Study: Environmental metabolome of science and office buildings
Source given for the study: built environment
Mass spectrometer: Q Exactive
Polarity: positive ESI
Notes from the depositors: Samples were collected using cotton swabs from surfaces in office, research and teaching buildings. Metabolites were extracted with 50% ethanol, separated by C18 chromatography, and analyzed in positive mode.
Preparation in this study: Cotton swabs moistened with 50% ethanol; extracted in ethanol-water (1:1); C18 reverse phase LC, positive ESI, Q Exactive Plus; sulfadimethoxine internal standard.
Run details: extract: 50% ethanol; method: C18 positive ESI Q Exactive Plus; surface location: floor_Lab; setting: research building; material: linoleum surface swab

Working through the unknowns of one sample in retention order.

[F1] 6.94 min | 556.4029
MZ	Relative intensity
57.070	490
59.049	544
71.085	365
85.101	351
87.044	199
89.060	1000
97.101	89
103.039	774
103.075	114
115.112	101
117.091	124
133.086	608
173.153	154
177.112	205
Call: Likely formula C27H54O10 ([M+NH4]+, ion C27H58NO10+). This scan alone may not settle the call. Confidence 0.82.
Peaks: 177.112 C8H17O4+; 173.153 C10H21O2+; 133.086 C6H13O3+; 117.091 C6H13O2+; 115.112 C7H15O+; 103.075 C5H11O2+; 103.039 C4H7O3+; 97.101 C7H13+; 89.060 C4H9O2+; 87.044 C4H7O2+; 85.101 C6H13+; 71.085 C5H11+; 59.049 C3H7O+; 57.070 C4H9+

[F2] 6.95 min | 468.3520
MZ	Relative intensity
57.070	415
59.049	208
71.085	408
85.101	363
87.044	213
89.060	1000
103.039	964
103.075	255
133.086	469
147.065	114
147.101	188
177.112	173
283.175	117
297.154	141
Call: Tentatively CCCCCCCCCCCOCCOCCOCCOCCOCCOCC(=O)O or a related isomer (C23H46O8, [M+NH4]+). Confidence 0.56.
Structure candidates for C23H46O8 [M+NH4]+, most likely first: 0.56 CCCCCCCCCCCOCCOCCOCCOCCOCCOCC(=O)O; 0.44 something else
Peaks: 297.154 C12H25O8+; 283.175 C12H27O7+; 177.112 C8H17O4+; 147.101 C7H15O3+; 147.065 C6H11O4+; 133.086 C6H13O3+; 103.075 C5H11O2+; 103.039 C4H7O3+; 89.060 C4H9O2+; 87.044 C4H7O2+; 85.101 C6H13+; 71.085 C5H11+; 59.049 C3H7O+; 57.070 C4H9+

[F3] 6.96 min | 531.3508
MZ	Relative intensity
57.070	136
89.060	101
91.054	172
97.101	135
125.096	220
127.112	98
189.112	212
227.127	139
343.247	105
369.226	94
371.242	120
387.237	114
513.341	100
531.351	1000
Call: Best ion formula, uncertain: C28H51O9+.
Peaks: 531.351 precursor; 513.341 C28H49O8+ (H2O lost); 387.237 C20H35O7+; 371.242 C20H35O6+; 369.226 C20H33O6+; 343.247 C19H35O5+; 227.127 C12H19O4+; 189.112 C9H17O4+; 127.112 C8H15O+; 125.096 C8H13O+; 97.101 C7H13+; 91.054 C7H7+; 89.060 C4H9O2+; 57.070 C4H9+

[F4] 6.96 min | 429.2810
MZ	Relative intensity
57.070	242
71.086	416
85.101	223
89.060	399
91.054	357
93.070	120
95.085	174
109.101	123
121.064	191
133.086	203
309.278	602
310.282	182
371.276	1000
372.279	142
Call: By mass alone: 133.086 C6H13O3+, 121.064 C8H9O+, 109.101 C8H13+, 95.085 C7H11+, 93.070 C7H9+, 91.054 C7H7+, 89.060 C4H9O2+, 85.101 C6H13+, 71.086 C5H11+, 57.070 C4H9+.

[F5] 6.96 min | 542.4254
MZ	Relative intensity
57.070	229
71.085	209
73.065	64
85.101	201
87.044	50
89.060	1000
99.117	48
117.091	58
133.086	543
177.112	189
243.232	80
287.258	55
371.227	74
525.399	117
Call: Tentatively CCCCCCCCCCCOCCOCCOCCOCCOCCOCCOCCOCCO or a related isomer (C27H56O9, [M+NH4]+). Class: Organooxygen compounds. Confidence 0.60.
Structure candidates for C27H56O9 [M+NH4]+, most likely first: 0.60 CCCCCCCCCCCOCCOCCOCCOCCOCCOCCOCCOCCO; 0.40 something else
Peaks: 525.399 C27H57O9+ (NH3 lost); 371.227 C16H35O9+; 287.258 C17H35O3+; 243.232 C15H31O2+; 177.112 C8H17O4+; 133.086 C6H13O3+; 117.091 C6H13O2+; 99.117 C7H15+; 89.060 C4H9O2+; 87.044 C4H7O2+; 85.101 C6H13+; 73.065 C4H9O+; 71.085 C5H11+; 57.070 C4H9+

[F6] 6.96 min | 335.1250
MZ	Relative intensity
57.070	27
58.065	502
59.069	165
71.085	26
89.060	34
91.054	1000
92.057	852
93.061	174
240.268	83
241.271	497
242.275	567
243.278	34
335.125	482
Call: The ion is C19H20NaO4+. Another ion of the same compound would help confirm this.

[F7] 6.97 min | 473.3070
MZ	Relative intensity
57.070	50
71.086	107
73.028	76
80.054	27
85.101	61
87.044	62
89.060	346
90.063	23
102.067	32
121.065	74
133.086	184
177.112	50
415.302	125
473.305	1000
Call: Likely formula C23H46O8 ([M+Na]+, ion C23H46NaO8+). Another ion of the same compound would help confirm this. Confidence 0.80.
Peaks: 473.305 precursor; 415.302 C21H44NaO6+ (C2H2O2 lost); 177.112 C8H17O4+; 133.086 C6H13O3+; 121.065 C8H9O+; 89.060 C4H9O2+; 87.044 C4H7O2+; 85.101 C6H13+; 73.028 C3H5O2+; 71.086 C5H11+; 57.070 C4H9+

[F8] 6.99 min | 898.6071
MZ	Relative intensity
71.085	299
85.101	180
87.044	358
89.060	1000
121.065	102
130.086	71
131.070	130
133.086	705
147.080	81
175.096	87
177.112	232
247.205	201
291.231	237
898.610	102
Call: Tentatively CCCCCCCCCc1ccc(OCCOCCOCCOCCOCCOCCOCCOCCOCCOCCOCCOCCOCCOCCOCCO)cc1 or a related isomer (C45H84O16, [M+NH4]+). Confidence 0.52.
Structure candidates for C45H84O16 [M+NH4]+, most likely first: 0.39 CCCCCCCCCc1ccc(OCCOCCOCCOCCOCCOCCOCCOCCOCCOCCOCCOCCOCCOCCOCCO)cc1; 0.04 CCC(C)CCC(CC)c1ccc(OCCOCCOCCOCCOCCOCCOCCOCCOCCOCCOCCOCCOCCOCCOCCO)cc1; 0.57 something else
Peaks: 898.610 precursor; 291.231 C19H31O2+; 247.205 C17H27O+; 177.112 C8H17O4+; 175.096 C8H15O4+; 147.080 C10H11O+; 133.086 C6H13O3+; 131.070 C6H11O3+; 121.065 C8H9O+; 89.060 C4H9O2+; 87.044 C4H7O2+; 85.101 C6H13+; 71.085 C5H11+
